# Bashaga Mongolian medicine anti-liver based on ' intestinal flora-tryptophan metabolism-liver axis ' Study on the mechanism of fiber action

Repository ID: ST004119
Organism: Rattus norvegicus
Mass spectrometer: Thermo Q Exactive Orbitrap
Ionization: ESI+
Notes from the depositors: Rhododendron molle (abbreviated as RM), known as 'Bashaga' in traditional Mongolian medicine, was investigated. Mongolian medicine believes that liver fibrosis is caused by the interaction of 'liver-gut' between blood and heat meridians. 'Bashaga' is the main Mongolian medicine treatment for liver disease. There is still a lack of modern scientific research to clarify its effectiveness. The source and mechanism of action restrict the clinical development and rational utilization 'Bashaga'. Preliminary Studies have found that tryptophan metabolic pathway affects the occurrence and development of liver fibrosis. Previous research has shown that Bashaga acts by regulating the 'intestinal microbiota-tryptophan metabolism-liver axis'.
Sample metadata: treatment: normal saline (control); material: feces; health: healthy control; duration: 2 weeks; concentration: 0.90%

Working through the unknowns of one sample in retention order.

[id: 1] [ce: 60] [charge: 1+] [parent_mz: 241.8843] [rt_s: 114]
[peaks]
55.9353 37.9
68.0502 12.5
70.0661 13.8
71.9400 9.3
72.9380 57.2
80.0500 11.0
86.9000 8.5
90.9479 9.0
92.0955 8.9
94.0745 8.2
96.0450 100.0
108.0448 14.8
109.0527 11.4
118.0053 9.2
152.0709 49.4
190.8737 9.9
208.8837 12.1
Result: Reads as inorganic or metal-containing ion. A better scan would help confirm this. The spectrum may be mixed.

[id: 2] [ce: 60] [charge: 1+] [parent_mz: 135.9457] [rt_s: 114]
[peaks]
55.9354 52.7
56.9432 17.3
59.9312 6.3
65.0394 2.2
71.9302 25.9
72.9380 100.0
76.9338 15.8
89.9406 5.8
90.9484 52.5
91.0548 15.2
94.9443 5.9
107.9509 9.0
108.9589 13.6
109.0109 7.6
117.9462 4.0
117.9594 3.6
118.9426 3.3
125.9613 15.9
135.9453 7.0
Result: Reads as inorganic or metal-containing ion.

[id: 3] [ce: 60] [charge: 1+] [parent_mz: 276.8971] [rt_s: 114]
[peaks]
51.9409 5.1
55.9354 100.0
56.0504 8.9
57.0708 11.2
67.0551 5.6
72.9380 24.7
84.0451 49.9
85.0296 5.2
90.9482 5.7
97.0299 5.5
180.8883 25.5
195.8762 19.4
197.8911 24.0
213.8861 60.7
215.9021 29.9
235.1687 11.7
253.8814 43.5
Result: Reads as inorganic or metal-containing ion. The spectrum may be mixed.

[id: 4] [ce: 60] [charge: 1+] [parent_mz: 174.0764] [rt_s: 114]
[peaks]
53.9400 5.6
55.0551 47.0 C4H7+ (C3H5NO4 lost)
55.9353 13.1
56.0504 2.8
56.9432 16.8
57.0457 2.9
59.0501 3.6
68.0504 41.9 C4H6N+ (C3H6O4 lost)
69.9347 5.6
70.0660 60.6 C4H8N+ (C3H4O4 lost)
70.9427 9.2
72.9379 31.2
82.0659 100.0 C5H8N+ (C2H4O4 lost)
84.0815 4.9 C5H10N+ (C2H2O4 lost)
86.0610 3.3
88.9530 3.6
90.9484 10.2
110.0970 31.2
113.9643 10.9
114.0554 52.8 C5H8NO2+ (C2H4O2 lost)
118.9676 2.8
126.9557 3.9
128.0709 85.1 C6H10NO2+ (CH2O2 lost)
128.1074 32.1
130.0615 9.5
131.9742 5.4
156.1021 11.3
174.0758 12.5 precursor
Result: Ion C7H12NO4+, likely [M+H]+ of C7H11NO4; structure open. Class: Carboxylic acids and derivatives. The spectrum may be mixed.

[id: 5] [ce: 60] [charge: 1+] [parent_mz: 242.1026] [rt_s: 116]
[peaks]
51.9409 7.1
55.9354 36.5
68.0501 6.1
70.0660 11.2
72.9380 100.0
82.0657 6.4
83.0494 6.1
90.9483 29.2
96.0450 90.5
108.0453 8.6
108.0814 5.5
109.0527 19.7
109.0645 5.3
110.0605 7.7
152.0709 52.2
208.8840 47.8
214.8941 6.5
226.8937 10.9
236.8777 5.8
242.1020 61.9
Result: Neutral losses: C6H10O4 to 96.0450. Low-mass fragments fit 110.0605 C6H8NO+, 108.0814 C7H10N+, 108.0453 C6H6NO+, 96.0450 C5H6NO+, 83.0494 C5H7O+, 82.0657 C5H8N+, 70.0660 C4H8N+, 68.0501 C4H6N+. No confident formula. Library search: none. The spectrum may be mixed.

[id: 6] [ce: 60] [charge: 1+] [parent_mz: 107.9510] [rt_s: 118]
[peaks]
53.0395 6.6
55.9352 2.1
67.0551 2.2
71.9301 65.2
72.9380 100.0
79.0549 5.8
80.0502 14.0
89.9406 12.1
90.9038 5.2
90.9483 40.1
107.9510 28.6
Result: Reads as inorganic or metal-containing ion.

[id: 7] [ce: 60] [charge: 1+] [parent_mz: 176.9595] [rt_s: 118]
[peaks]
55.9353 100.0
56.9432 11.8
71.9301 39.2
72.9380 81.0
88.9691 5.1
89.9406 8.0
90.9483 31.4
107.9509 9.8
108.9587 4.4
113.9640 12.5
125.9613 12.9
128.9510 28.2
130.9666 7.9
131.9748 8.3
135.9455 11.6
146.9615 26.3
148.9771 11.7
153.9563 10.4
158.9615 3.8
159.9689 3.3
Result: Reads as inorganic or metal-containing ion. The spectrum may be mixed.

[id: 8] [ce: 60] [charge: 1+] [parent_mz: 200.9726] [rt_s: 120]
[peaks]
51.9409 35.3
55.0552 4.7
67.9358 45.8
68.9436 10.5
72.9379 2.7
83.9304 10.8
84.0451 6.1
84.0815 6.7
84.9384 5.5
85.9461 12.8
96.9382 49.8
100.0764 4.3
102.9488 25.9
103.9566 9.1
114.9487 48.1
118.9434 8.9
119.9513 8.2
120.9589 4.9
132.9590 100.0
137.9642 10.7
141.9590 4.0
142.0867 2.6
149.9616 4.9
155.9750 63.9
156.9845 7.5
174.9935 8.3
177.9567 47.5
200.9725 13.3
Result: Reads as inorganic or metal-containing ion.

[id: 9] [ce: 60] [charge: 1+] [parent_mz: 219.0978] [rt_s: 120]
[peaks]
55.9353 14.0
56.0504 12.7 C3H6N+ (C5H9NO5 lost)
56.9657 3.7
70.0660 3.5
72.0817 2.7
72.9379 10.9
73.0850 2.9
82.0659 4.5 C5H8N+ (C3H7NO5 lost)
84.0452 100.0 C4H6NO+ (C4H9NO4 lost)
84.0815 10.7 C5H10N+ (C3H5NO5 lost)
86.0609 3.1
102.0558 21.9 C4H8NO2+ (C4H7NO3 lost)
130.0503 26.6 C5H8NO3+ (C3H7NO2 lost)
133.1567 2.5
148.0603 49.0
201.1314 4.0
203.1427 3.6
Result: [M+H]+ of C8H14N2O5; probably Alanine glutamate, CC(N)C(=O)NC(CCC(=O)O)C(=O)O or a near isomer. Class: Carboxylic acids and derivatives.
Structure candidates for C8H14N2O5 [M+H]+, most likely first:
Alanine glutamate, CC(N)C(=O)NC(CCC(=O)O)C(=O)O (73%)
other (27%)

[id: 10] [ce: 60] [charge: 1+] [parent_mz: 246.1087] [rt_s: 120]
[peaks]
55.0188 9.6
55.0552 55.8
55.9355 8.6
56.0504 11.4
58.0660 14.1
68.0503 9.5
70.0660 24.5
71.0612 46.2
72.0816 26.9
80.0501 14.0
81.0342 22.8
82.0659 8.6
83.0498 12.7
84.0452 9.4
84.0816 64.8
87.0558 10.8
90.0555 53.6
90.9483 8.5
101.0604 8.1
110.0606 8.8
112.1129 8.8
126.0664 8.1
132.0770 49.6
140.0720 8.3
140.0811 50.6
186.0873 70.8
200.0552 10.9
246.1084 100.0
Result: Neutral losses: C2H4O2 to 186.0873. Low-mass fragments fit 126.0664 C5H8N3O+, 110.0606 C6H8NO+, 101.0604 C5H9O2+, 90.0555 C3H8NO2+, 87.0558 C3H7N2O+, 84.0816 C5H10N+, 84.0452 C4H6NO+, 83.0498 C5H7O+, 82.0659 C5H8N+, 81.0342 C5H5O+, 80.0501 C5H6N+, 72.0816 C4H10N+, 71.0612 C3H7N2+, 70.0660 C4H8N+, 68.0503 C4H6N+, 58.0660 C3H8N+, 56.0504 C3H6N+. Possible markers: 84.0816 (lysine or pipecolate immonium), 70.0660 (proline immonium). No confident formula. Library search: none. The spectrum may be mixed.

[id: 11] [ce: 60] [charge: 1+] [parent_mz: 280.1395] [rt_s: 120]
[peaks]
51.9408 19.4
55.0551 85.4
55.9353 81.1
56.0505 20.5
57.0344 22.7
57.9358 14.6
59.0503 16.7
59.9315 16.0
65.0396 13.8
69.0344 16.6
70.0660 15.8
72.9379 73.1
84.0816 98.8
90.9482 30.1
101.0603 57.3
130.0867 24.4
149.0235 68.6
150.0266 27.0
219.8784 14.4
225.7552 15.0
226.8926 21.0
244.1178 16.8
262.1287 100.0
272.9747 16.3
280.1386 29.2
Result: Ion C11H22NO7+, likely [M+H]+ of C11H21NO7; structure open.

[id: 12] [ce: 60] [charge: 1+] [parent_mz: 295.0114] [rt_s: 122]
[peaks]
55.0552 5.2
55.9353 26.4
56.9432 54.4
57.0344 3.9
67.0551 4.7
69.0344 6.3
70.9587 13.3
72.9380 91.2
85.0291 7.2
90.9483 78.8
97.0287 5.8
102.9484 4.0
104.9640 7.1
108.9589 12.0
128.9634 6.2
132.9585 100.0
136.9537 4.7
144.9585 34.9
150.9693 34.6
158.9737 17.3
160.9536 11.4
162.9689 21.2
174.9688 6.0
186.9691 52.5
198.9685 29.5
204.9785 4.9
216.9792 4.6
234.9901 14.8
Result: Reads as inorganic or metal-containing ion.

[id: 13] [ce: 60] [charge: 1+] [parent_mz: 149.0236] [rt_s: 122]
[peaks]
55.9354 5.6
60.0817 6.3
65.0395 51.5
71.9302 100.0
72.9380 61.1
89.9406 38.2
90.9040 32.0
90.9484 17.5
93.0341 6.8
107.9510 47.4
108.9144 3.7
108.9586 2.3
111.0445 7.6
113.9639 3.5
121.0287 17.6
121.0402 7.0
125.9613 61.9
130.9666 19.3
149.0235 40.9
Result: Reads as inorganic or metal-containing ion.

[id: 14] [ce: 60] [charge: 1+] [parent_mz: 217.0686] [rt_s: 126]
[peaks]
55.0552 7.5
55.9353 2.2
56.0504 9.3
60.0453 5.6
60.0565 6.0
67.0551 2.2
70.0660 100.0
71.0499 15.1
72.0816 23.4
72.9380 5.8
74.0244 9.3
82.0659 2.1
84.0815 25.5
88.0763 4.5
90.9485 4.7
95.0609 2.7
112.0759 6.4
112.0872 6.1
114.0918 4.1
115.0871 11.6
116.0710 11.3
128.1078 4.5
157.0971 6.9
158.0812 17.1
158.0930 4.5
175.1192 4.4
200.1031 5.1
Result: Low-mass fragments fit 112.0759 C6H10NO+, 74.0244 C2H4NO2+, 71.0499 C4H7O+, 70.0660 C4H8N+, 56.0504 C3H6N+. Possible markers: 70.0660 (proline immonium). No confident formula. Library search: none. The spectrum may be mixed.

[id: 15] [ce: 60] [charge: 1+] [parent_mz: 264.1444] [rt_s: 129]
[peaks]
53.0395 8.9 C4H5+
55.0188 2.8
55.0552 69.9 C4H7+
56.0504 19.0 C3H6N+
59.0501 11.1 C3H7O+
67.0551 5.9 C5H7+ (C6H15NO6 lost)
68.0503 4.8 C4H6N+ (C7H16O6 lost)
69.0344 10.1 C4H5O+ (C7H17NO5 lost)
70.0661 6.7 C4H8N+ (C7H14O6 lost)
72.0453 7.5 C3H6NO+ (C8H16O5 lost)
80.0502 4.6 C5H6N+ (C6H16O6 lost)
81.0343 66.8 C5H5O+ (C6H17NO5 lost)
82.0658 7.6 C5H8N+ (C6H14O6 lost)
83.0499 29.5 C5H7O+ (C6H15NO5 lost)
84.0816 50.3 C5H10N+ (C6H12O6 lost)
98.0606 7.3 C5H8NO+ (C6H14O5 lost)
100.0762 11.1 C5H10NO+ (C6H12O5 lost)
101.0603 21.8 C5H9O2+ (C6H13NO4 lost)
111.0443 4.5 C6H7O2+ (C5H15NO4 lost)
112.0761 32.3 C6H10NO+ (C5H12O5 lost)
129.0549 4.3 C6H9O3+ (C5H13NO3 lost)
145.0735 6.0
148.0756 4.7 C9H10NO+ (C2H12O5 lost)
180.1019 6.3
192.1020 6.3
210.1125 8.3
228.1253 4.2 C11H18NO4+ (2 H2O lost)
246.1337 100.0
Result: Ion C11H22NO6+, likely [M+H]+ of C11H21NO6; structure open.

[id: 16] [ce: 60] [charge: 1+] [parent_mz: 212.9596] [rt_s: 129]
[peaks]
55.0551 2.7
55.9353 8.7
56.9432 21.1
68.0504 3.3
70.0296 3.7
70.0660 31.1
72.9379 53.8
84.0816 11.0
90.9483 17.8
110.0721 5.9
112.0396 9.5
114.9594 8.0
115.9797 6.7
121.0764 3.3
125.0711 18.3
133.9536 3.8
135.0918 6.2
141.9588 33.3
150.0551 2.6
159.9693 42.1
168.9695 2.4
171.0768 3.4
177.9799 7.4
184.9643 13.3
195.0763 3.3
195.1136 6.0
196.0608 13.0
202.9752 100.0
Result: Reads as inorganic or metal-containing ion.

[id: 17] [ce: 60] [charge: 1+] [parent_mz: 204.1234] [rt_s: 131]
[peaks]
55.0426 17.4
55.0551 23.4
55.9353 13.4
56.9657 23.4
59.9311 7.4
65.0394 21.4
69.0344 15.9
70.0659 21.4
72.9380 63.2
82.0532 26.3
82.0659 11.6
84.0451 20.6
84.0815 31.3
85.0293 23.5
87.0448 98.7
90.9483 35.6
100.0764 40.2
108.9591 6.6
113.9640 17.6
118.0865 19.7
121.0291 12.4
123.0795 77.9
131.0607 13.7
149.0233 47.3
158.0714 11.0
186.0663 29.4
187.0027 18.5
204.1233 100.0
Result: Tentative composition C9H18NO4+. The call may need more than this one scan. The spectrum may be mixed.

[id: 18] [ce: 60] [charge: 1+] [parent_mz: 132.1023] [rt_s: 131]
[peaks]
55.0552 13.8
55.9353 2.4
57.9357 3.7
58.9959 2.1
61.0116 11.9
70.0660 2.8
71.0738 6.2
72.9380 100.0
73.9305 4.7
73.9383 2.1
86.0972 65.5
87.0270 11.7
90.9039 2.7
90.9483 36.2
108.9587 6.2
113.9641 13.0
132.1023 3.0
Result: Composition C6H14NO2+; not identified further. Much of the strong signal is not assigned to this ion.

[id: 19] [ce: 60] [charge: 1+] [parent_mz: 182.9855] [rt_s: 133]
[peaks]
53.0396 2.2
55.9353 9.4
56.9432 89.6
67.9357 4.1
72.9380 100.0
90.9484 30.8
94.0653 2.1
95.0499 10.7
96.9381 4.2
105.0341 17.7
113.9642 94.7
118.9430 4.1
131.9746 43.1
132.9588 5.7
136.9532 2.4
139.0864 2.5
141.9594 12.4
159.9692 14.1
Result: Reads as inorganic or metal-containing ion.
